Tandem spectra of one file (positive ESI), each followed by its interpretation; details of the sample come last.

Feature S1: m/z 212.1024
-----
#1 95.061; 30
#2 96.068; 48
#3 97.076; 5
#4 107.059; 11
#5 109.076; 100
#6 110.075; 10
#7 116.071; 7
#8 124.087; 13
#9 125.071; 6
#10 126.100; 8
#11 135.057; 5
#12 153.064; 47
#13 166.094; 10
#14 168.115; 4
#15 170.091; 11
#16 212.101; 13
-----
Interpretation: Likely N-Acetyl-3-methylhistidine, CC(=O)NC(Cc1cncn1C)C(=O)O (C9H13N3O3, [M+H]+). Class: Carboxylic acids and derivatives. Elutes at 0.4 min.
Structure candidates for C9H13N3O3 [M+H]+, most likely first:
  N-Acetyl-3-methylhistidine, CC(=O)NC(Cc1cncn1C)C(=O)O: 0.78
  N-Acetyl-1-methyl-histidine, CC(=O)NC(Cc1cn(C)cn1)C(=O)O: 0.03
  something else: 0.19
Annotated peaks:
  212.101 C9H14N3O3+ (precursor)
  125.071 C6H9N2O+ (loss of C3H5NO2)
  124.087 C6H10N3+ (loss of C3H4O3)
  116.071 C5H10NO2+ (loss of C4H4N2O)
  109.076 C6H9N2+ (loss of C3H5NO3)
  97.076 C5H9N2+ (*Cc1cncn1C)
  95.061 C5H7N2+ (*Cc1cncn1C)

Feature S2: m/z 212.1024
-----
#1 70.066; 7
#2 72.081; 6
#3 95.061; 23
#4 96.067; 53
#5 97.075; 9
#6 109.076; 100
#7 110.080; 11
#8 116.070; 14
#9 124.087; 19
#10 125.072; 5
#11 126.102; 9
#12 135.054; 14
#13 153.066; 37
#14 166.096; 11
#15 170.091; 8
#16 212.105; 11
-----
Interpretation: Likely N-Acetyl-3-methylhistidine, CC(=O)NC(Cc1cncn1C)C(=O)O (C9H13N3O3, [M+H]+). Class: Carboxylic acids and derivatives. Elutes at 0.4 min.
Structure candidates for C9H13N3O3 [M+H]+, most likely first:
  N-Acetyl-3-methylhistidine, CC(=O)NC(Cc1cncn1C)C(=O)O: 0.78
  something else: 0.22
Annotated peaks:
  153.066 C7H9N2O2+ (*C(Cc1cncn1C)C(=O)O)
  135.054 C7H7N2O+ (loss of C2H7NO2)
  126.102 C6H12N3+ (loss of C3H2O3)
  124.087 C6H10N3+ (loss of C3H4O3)
  116.070 C5H10NO2+ (loss of C4H4N2O)
  109.076 C6H9N2+ (loss of C3H5NO3)
  97.075 C5H9N2+ (*Cc1cncn1C)
  95.061 C5H7N2+ (*Cc1cncn1C)
  72.081 C4H10N+ (loss of C5H4N2O3)
  70.066 C4H8N+ (loss of C5H6N2O3)

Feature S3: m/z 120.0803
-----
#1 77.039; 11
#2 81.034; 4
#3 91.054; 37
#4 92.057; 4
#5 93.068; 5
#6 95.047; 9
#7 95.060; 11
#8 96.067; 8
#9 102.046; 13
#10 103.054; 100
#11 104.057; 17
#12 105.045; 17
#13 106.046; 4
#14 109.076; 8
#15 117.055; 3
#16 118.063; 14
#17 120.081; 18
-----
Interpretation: Composition C8H10N+; not identified further. This scan alone may not settle the call. Elutes at 0.5 min.
Annotated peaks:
  120.081 C8H10N+ (precursor)
  103.054 C8H7+ (loss of NH3)
  102.046 C8H6+•
  91.054 C7H7+ (loss of CH3N)

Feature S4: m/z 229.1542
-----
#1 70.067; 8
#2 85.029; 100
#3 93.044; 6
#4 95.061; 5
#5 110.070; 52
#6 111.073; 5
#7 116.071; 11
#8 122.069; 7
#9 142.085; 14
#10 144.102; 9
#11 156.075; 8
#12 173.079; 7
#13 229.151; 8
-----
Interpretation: Likely formula C11H20N2O3 ([M+H]+, ion C11H21N2O3+). This scan alone may not settle the call. Elutes at 0.6 min.
Annotated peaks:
  144.102 C7H14NO2+ (loss of C4H7NO)
  116.071 C5H10NO2+ (loss of C6H11NO)
  93.044 C5H5N2+ (loss of C6H16O3)
  85.029 C4H5O2+ (loss of C7H16N2O)

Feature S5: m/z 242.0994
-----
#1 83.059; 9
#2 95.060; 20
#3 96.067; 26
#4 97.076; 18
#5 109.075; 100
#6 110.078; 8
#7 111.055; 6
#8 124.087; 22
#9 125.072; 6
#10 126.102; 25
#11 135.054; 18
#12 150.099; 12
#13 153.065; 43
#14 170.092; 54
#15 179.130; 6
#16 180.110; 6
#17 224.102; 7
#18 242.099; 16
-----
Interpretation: Composition C9H17NNaO5+; not identified further. Another ion of the same compound would help confirm this. Some main peaks are unassigned, so the spectrum may be mixed. Elutes at 0.6 min.

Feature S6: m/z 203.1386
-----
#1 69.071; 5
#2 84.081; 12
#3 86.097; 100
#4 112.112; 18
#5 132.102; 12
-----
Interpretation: Likely formula C9H18N2O3 ([M+H]+, ion C9H19N2O3+). Class: Carboxylic acids and derivatives. Elutes at 0.7 min.
Structure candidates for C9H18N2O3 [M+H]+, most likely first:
  Ala-Ile, CCC(C)C(NC(=O)C(C)N)C(=O)O: 0.35
  Leu-ala, CC(C)CC(N)C(=O)NC(C)C(=O)O: 0.17
  Ala-Leu, CC(C)CC(NC(=O)C(C)N)C(=O)O: 0.06
  something else: 0.42
Annotated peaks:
  132.102 C6H14NO2+ (loss of C3H5NO)
  112.112 C7H14N+ (loss of C2H5NO3)
  86.097 C5H12N+ (loss of C4H7NO3)
  84.081 C5H10N+ (loss of C4H9NO3)

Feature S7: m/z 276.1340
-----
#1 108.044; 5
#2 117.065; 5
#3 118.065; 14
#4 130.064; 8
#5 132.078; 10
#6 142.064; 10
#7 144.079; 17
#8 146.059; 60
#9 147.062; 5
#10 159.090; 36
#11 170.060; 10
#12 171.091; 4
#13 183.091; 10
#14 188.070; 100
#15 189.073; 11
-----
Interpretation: Likely Alanyl-tryptophan, CC(N)C(=O)NC(Cc1c[nH]c2ccccc12)C(=O)O or a close isomer (C14H17N3O3, [M+H]+). Class: Carboxylic acids and derivatives. Elutes at 1.8 min.
Structure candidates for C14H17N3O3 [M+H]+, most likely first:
  Alanyl-tryptophan, CC(N)C(=O)NC(Cc1c[nH]c2ccccc12)C(=O)O: 0.71
  something else: 0.29
Annotated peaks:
  188.070 C11H10NO2+ (loss of C3H8N2O)
  183.091 C12H11N2+ (loss of C2H7NO3)
  171.091 C11H11N2+ (loss of C3H7NO3)
  170.060 C11H8NO+ (loss of C3H10N2O2)
  159.090 C10H11N2+ (loss of C4H7NO3)
  146.059 C9H8NO+ (loss of C5H10N2O2)
  144.079 C10H10N+ (loss of C4H8N2O3)
  142.064 C10H8N+ (loss of C4H10N2O3)
  118.065 C8H8N+ (loss of C6H10N2O3)
  117.065 C4H9N2O2+ (loss of C10H9NO)
  108.044 C6H6NO+ (loss of C8H12N2O2)

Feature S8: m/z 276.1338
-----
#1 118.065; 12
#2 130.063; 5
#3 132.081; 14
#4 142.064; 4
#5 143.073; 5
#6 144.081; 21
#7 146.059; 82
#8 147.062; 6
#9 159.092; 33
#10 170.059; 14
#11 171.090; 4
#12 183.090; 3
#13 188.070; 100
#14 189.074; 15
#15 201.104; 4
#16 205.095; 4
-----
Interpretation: Likely Alanyl-tryptophan, CC(N)C(=O)NC(Cc1c[nH]c2ccccc12)C(=O)O or a close isomer (C14H17N3O3, [M+H]+). Class: Carboxylic acids and derivatives. Elutes at 1.8 min.
Structure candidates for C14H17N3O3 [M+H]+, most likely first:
  Alanyl-tryptophan, CC(N)C(=O)NC(Cc1c[nH]c2ccccc12)C(=O)O: 0.71
  something else: 0.29
Annotated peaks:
  188.070 C11H10NO2+ (loss of C3H8N2O)
  171.090 C11H11N2+ (loss of C3H7NO3)
  170.059 C11H8NO+ (loss of C3H10N2O2)
  159.092 C10H11N2+ (loss of C4H7NO3)
  146.059 C9H8NO+ (loss of C5H10N2O2)
  144.081 C10H10N+ (loss of C4H8N2O3)
  142.064 C10H8N+ (loss of C4H10N2O3)
  132.081 C9H10N+ (loss of C5H8N2O3)
  118.065 C8H8N+ (loss of C6H10N2O3)

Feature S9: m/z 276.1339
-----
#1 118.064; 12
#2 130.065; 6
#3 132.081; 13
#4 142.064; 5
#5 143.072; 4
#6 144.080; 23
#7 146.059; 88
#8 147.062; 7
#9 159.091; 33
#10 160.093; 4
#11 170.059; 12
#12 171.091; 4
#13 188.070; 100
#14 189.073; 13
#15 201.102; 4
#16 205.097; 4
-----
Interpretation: Likely Alanyl-tryptophan, CC(N)C(=O)NC(Cc1c[nH]c2ccccc12)C(=O)O or a close isomer (C14H17N3O3, [M+H]+). Class: Carboxylic acids and derivatives. Elutes at 1.9 min.
Structure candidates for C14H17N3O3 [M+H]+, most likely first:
  Alanyl-tryptophan, CC(N)C(=O)NC(Cc1c[nH]c2ccccc12)C(=O)O: 0.71
  something else: 0.29
Annotated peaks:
  201.102 C12H13N2O+ (loss of C2H5NO2)
  188.070 C11H10NO2+ (loss of C3H8N2O)
  170.059 C11H8NO+ (loss of C3H10N2O2)
  159.091 C10H11N2+ (loss of C4H7NO3)
  146.059 C9H8NO+ (loss of C5H10N2O2)
  144.080 C10H10N+ (loss of C4H8N2O3)
  142.064 C10H8N+ (loss of C4H10N2O3)
  132.081 C9H10N+ (loss of C5H8N2O3)
  130.065 C9H8N+ (loss of C5H10N2O3)
  118.064 C8H8N+ (loss of C6H10N2O3)

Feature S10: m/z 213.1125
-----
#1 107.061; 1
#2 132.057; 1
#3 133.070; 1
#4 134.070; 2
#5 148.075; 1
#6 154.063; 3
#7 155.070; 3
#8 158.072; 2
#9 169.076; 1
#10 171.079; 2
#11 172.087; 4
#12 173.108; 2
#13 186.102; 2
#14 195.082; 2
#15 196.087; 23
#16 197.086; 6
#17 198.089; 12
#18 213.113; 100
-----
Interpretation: Likely formula C12H12N4 ([M+H]+, ion C12H13N4+). This scan alone may not settle the call. Elutes at 2.9 min.
Structure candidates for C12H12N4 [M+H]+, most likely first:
  Cc1cc2ncccc2c2nc(N)n(C)c12: 0.33
  something else: 0.67
Annotated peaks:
  213.113 C12H13N4+ (precursor)
  198.089 C11H10N4+•
  196.087 C12H10N3+ (loss of NH3)
  186.102 C11H12N3+ (loss of HCN)
  172.087 C10H10N3+ (loss of C2H3N)
  169.076 C11H9N2+ (loss of CH4N2)
  134.070 C7H8N3+ (loss of C5H5N)
  107.061 C6H7N2+ (loss of C6H6N2)

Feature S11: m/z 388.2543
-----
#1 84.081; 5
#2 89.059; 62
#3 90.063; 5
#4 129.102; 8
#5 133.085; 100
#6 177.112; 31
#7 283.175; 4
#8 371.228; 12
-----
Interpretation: Likely Octaethylene glycol, OCCOCCOCCOCCOCCOCCOCCOCCO (C16H34O9, [M+NH4]+). Class: Organooxygen compounds. Elutes at 3.3 min.
Structure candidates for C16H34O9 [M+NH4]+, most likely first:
  Octaethylene glycol, OCCOCCOCCOCCOCCOCCOCCOCCO: 0.89
  something else: 0.11
Annotated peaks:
  371.228 C16H35O9+ (loss of NH3)
  283.175 C12H27O7+ (*OCCOCCOCCOCCOCCOCCO)
  177.112 C8H17O4+ (*CCOCCOCCOCCO)
  133.085 C6H13O3+ (*CCOCCOCCO)
  89.059 C4H9O2+ (*CCOCCO)

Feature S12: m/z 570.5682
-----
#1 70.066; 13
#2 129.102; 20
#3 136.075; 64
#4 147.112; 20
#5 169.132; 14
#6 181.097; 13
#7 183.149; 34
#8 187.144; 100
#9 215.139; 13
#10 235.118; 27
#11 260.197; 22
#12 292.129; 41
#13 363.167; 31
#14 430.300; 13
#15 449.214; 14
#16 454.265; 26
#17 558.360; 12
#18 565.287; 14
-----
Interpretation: Small ions: 147.112 C6H15N2O2+, 70.066 C4H8N+. Elutes at 3.9 min.

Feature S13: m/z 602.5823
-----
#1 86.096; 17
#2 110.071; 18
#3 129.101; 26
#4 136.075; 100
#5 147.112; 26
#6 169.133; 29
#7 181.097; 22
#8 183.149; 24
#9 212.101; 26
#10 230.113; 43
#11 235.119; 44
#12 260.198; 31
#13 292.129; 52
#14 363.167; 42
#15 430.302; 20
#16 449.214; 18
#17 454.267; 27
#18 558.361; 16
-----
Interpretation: Small ions: 147.112 C6H15N2O2+, 86.096 C5H12N+. Possible markers: 86.096 (leucine or isoleucine immonium). Elutes at 4.0 min.

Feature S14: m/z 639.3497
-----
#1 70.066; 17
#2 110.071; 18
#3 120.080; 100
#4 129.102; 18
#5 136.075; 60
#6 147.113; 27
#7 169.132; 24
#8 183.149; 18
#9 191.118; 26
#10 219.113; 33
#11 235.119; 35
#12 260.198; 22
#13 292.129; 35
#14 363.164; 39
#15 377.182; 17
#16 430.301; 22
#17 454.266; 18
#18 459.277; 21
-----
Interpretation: Small ions: 147.113 C6H15N2O2+, 129.102 C6H13N2O+, 120.080 C8H10N+. Possible markers: 120.080 (phenylalanine immonium). Elutes at 4.1 min.

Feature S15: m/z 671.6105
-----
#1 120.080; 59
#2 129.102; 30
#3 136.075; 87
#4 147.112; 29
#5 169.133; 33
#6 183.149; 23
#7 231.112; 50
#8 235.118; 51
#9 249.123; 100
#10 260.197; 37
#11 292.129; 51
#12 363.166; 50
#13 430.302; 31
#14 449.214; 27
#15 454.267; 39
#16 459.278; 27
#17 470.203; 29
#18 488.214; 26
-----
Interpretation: Small ions: 147.112 C6H15N2O2+, 120.080 C8H10N+. Possible markers: 120.080 (phenylalanine immonium). Elutes at 4.1 min.

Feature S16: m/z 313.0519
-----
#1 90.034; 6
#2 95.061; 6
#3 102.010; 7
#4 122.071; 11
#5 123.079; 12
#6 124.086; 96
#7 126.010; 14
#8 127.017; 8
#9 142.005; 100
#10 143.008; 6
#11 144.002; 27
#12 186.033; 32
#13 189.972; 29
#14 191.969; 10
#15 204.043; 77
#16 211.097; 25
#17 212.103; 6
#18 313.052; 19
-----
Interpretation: Tentatively Cc1cc(C)nc(NS(=O)(=O)c2ccc(N)c(Cl)c2)n1 (C12H13ClN4O2S, [M+H]+). Elutes at 4.2 min.
Structure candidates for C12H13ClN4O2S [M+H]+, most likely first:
  Cc1cc(C)nc(NS(=O)(=O)c2ccc(N)c(Cl)c2)n1: 0.65
  Cc1cc(C)nc(NS(=O)(=O)c2ccc(N)cc2Cl)n1: 0.05
  something else: 0.30
Annotated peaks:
  313.052 C12H14ClN4O2S+ (precursor)
  211.097 C12H11N4+ (loss of H3ClO2S)
  204.043 C11H9ClN2+•
  189.972 C6H5ClNO2S+ (loss of C6H9N3)
  186.033 C6H8N3O2S+ (loss of C6H6ClN)
  142.005 C6H5ClNO+ (loss of C6H9N3OS)
  126.010 C6H5ClN+ (loss of C6H9N3O2S)
  124.086 C6H10N3+ (loss of C6H4ClNO2S)
  123.079 C6H9N3+•
  122.071 C6H8N3+ (loss of C6H6ClNO2S)
  102.010 C4H5ClN+
  95.061 C5H7N2+
  90.034 C6H4N+

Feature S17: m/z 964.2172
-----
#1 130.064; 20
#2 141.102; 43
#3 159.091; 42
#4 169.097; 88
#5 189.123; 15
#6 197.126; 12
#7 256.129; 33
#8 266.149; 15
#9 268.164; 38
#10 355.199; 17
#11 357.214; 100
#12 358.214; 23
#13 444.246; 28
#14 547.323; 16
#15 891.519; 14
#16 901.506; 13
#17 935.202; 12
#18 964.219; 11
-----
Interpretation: Small ions: 159.091 C10H11N2+, 130.064 C9H8N+. Possible markers: 159.091 (tryptophan immonium), 130.064 (indole methylene). Elutes at 4.3 min.

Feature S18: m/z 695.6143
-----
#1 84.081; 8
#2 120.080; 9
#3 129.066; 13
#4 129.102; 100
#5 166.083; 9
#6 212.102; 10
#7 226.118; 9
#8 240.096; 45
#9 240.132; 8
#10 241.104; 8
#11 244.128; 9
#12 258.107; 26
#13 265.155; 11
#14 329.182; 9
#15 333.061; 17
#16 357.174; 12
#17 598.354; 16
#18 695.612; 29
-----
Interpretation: Small ions: 120.080 C8H10N+, 84.081 C5H10N+. Elutes at 4.3 min.

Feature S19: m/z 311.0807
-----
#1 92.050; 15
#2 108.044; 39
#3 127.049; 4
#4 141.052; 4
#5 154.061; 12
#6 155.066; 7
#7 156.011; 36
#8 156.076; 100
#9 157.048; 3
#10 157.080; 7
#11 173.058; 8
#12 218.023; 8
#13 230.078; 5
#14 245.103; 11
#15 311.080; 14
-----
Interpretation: Likely Sulfadimethoxine, COc1cc(NS(=O)(=O)c2ccc(N)cc2)nc(OC)n1 (C12H14N4O4S, [M+H]+). Class: Benzene and substituted derivatives. Elutes at 4.4 min.
Structure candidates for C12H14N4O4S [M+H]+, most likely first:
  Sulfadimethoxine, COc1cc(NS(=O)(=O)c2ccc(N)cc2)nc(OC)n1: 0.79
  sulphamoprine, COc1cc(OC)nc(NS(=O)(=O)c2ccc(N)cc2)n1: 0.09
  Sulfadoxine, COc1ncnc(NS(=O)(=O)c2ccc(N)cc2)c1OC: 0.05
  something else: 0.07
Annotated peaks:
  311.080 C12H15N4O4S+ (precursor)
  245.103 C12H13N4O2+ (loss of H2O2S)
  218.023 C6H8N3O4S+ (*S(=O)(=O)Nc1cc(OC)nc(OC)n1)
  156.076 C6H10N3O2+ (*Nc1cc(OC)nc(OC)n1)
  156.011 C6H6NO2S+ (*S(=O)(=O)c1ccc(N)cc1)
  154.061 C6H8N3O2+ (*Nc1cc(OC)nc(OC)n1)
  108.044 C6H6NO+
  92.050 C6H6N+ (*c1ccc(N)cc1)

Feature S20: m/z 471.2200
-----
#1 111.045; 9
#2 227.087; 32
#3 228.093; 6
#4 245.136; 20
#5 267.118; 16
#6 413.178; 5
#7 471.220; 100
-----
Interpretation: Likely formula C21H36O10 ([M+Na]+, ion C21H36NaO10+). Elutes at 5.1 min.

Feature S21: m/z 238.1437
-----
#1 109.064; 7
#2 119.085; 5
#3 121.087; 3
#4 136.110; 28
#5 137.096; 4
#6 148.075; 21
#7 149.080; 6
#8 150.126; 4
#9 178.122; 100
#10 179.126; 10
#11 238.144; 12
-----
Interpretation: Likely formula C13H19NO3 ([M+H]+, ion C13H20NO3+). Elutes at 5.5 min.
Annotated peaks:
  238.144 C13H20NO3+ (precursor)
  178.122 C11H16NO+ (loss of C2H4O2)
  148.075 C9H10NO+ (loss of C4H10O2)
  137.096 C9H13O+ (loss of C4H7NO2)
  119.085 C9H11+ (loss of C4H9NO3)
  109.064 C7H9O+ (loss of C6H11NO2)

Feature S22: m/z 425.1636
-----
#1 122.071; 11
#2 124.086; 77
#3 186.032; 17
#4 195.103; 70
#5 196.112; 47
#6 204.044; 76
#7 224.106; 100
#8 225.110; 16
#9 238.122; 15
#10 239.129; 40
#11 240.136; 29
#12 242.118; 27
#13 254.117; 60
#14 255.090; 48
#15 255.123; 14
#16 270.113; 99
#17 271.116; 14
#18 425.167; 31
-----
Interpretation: Small ions: 124.086 C6H10N3+. Formula candidates: C22H25N4O3S+ 0.31. Elutes at 5.6 min.

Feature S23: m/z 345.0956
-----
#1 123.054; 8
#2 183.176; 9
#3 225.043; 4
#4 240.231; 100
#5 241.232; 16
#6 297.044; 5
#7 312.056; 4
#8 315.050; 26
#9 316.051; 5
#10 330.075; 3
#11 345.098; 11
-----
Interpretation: Composition C18H17O7+; not identified further. This scan alone may not settle the call. Some main peaks are unassigned, so the spectrum may be mixed. Elutes at 5.7 min.

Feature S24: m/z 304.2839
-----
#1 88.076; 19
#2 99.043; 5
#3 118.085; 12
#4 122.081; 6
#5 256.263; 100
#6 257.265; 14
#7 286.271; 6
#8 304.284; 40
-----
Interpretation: Tentatively N,N-bis(2-hydroxyethyl)tridecan-1-amine oxide, CCCCCCCCCCCCC[N+]([O-])(CCO)CCO or a related isomer (C17H37NO3, [M+H]+). Class: Organonitrogen compounds. Elutes at 6.2 min.
Structure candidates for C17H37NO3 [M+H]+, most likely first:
  N,N-bis(2-hydroxyethyl)tridecan-1-amine oxide, CCCCCCCCCCCCC[N+]([O-])(CCO)CCO: 0.68
  something else: 0.32
Annotated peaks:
  304.284 C17H38NO3+ (precursor)
  256.263 C16H34NO+ (loss of CH4O2)
  122.081 C4H12NO3+ (loss of C13H26)
  118.085 C5H12NO2+ (loss of C12H26O)
  99.043 C5H7O2+
  88.076 C4H10NO+

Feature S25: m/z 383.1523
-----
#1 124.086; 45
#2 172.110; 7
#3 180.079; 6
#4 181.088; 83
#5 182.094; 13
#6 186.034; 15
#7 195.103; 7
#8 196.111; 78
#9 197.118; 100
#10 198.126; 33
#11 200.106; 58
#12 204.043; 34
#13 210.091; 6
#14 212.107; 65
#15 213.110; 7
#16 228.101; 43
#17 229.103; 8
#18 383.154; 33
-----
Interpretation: Best ion formula, uncertain: C20H23N4O2S+. Class: Benzene and substituted derivatives. Elutes at 6.2 min.
Annotated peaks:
  383.154 C20H23N4O2S+ (precursor)
  228.101 C14H14NO2+ (loss of C6H9N3S)
  212.107 C14H14NO+ (loss of C6H9N3OS)
  210.091 C14H12NO+ (loss of C6H11N3OS)
  200.106 C13H14NO+ (loss of C7H9N3OS)
  198.126 C14H16N+ (loss of C6H7N3O2S)
  197.118 C14H15N+•
  124.086 C6H10N3+

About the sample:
Source given for the study: food metagenome
Instrument: maXis
Material: food and beverage
Method: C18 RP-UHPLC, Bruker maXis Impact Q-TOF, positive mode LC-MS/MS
Extract: ethanol
Project: Global Foodomics dataset 3500
Keywords: food
Repository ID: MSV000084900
